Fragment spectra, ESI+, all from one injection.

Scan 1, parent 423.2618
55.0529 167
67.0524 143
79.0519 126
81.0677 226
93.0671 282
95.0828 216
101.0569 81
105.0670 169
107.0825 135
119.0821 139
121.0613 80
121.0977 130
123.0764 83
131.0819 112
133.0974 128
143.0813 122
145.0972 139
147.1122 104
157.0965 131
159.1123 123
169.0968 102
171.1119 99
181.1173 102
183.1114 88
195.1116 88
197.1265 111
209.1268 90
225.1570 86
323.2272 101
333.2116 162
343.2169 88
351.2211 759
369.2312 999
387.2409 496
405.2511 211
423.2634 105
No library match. No confident formula. Losses from the precursor: H2O to 405.2511, 2 H2O to 387.2409. By mass alone: 169.0968 C8H13N2O2+, 147.1122 C6H15N2O2+, 145.0972 C6H13N2O2+, 143.0813 C6H11N2O2+, 133.0974 C5H13N2O2+. RT = 5.2 min

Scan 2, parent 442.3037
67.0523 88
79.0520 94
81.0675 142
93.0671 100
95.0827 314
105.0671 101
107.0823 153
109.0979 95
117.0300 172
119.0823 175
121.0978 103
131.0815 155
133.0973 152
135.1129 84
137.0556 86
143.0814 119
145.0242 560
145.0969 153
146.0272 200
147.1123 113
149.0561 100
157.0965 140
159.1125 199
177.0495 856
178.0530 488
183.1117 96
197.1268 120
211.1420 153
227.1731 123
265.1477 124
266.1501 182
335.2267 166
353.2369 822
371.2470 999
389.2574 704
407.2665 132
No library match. No confident formula. Losses from the precursor: H2O + NH3 to 407.2665. By mass alone: 159.1125 C7H15N2O2+, 147.1123 C6H15N2O2+, 145.0969 C6H13N2O2+, 143.0814 C6H11N2O2+, 135.1129 C5H15N2O2+, 133.0973 C5H13N2O2+, 131.0815 C5H11N2O2+. RT = 5.3 min

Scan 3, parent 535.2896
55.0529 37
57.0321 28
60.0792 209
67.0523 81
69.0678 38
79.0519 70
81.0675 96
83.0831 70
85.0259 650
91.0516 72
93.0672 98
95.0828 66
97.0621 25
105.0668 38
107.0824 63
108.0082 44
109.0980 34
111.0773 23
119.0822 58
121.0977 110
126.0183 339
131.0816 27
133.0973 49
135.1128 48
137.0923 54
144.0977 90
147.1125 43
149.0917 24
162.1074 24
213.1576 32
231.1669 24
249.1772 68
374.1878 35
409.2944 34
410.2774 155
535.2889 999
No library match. No confident formula. By mass alone: 147.1125 C6H15N2O2+, 135.1128 C5H15N2O2+, 133.0973 C5H13N2O2+, 126.0183 C5H4NO3+. RT = 5.2 min

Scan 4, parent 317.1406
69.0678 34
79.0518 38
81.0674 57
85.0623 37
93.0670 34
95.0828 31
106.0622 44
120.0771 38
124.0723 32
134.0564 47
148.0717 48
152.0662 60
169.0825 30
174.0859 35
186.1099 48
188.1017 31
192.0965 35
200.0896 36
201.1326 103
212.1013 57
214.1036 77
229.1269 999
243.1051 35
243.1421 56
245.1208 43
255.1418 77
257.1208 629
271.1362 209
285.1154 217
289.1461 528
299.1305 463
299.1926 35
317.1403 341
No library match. No confident formula. Losses from the precursor: H2O to 299.1305, CO to 289.1461. RT = 5.3 min

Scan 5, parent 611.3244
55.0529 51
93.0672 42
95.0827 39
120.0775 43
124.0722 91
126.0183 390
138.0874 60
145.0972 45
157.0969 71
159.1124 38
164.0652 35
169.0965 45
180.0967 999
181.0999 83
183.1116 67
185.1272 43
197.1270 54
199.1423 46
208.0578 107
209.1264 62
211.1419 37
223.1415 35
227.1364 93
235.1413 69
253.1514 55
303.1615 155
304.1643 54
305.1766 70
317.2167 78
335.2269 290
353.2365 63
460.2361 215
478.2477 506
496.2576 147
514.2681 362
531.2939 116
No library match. No confident formula. By mass alone: 157.0969 C7H13N2O2+, 126.0183 C5H4NO3+. RT = 5.3 min

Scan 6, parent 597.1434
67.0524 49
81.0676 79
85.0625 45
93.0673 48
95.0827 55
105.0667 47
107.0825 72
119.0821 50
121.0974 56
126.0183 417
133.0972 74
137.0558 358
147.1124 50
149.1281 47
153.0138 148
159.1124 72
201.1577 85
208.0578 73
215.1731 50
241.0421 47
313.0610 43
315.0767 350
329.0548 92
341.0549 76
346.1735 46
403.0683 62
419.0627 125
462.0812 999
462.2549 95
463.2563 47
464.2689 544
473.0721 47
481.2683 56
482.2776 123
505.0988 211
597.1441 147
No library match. No confident formula. By mass alone: 133.0972 C5H13N2O2+, 126.0183 C5H4NO3+, 121.0974 C4H13N2O2+. RT = 5.4 min

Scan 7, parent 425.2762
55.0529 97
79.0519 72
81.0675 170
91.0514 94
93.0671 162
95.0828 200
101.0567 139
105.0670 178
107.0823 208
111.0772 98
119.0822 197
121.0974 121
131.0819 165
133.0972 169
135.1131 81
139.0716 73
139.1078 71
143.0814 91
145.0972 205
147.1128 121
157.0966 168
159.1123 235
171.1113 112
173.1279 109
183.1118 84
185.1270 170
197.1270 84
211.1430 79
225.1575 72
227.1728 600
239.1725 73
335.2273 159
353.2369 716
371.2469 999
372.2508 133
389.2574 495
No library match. No confident formula. By mass alone: 147.1128 C6H15N2O2+, 145.0972 C6H13N2O2+, 143.0814 C6H11N2O2+, 135.1131 C5H15N2O2+, 133.0972 C5H13N2O2+, 121.0974 C4H13N2O2+. RT = 5.3 min

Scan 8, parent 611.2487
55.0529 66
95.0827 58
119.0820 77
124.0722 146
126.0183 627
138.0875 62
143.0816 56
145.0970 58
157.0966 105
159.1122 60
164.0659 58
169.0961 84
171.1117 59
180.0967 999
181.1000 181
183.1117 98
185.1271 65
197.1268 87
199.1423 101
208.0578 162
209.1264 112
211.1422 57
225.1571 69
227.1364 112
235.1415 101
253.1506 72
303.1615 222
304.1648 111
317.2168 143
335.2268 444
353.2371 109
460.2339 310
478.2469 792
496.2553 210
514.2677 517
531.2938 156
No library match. No confident formula. By mass alone: 145.0970 C6H13N2O2+, 143.0816 C6H11N2O2+, 126.0183 C5H4NO3+. RT = 5.3 min

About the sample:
Sample origin: Mus musculus
MS platform: Q Exactive
Study: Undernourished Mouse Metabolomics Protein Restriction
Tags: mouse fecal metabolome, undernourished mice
